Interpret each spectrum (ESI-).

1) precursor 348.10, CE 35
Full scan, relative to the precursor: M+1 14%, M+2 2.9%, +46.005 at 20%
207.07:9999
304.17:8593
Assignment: Ion formula probably C16H18N3O4S-. A better scan would help confirm this. RT 10.1 min.

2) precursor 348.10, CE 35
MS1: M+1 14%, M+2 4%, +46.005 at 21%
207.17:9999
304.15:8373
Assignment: Ion formula probably C16H18N3O4S-. A better scan would help confirm this. RT 10.2 min.

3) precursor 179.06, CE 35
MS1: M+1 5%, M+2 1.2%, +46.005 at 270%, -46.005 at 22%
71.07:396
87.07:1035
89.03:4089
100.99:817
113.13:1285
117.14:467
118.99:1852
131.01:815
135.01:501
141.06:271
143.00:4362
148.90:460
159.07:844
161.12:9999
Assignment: Ion formula probably C6H11O6-. A better scan would help confirm this. RT 10.2 min.

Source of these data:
Listed for the study as a whole: Jatropha curcas, blank sample
Acquired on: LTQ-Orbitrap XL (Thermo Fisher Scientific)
Sample metadata: isolate: KDRI2022_SE15_JC0002; tissue: fruit; dev stage: stage 2; organism: Jatropha curcas
Dataset: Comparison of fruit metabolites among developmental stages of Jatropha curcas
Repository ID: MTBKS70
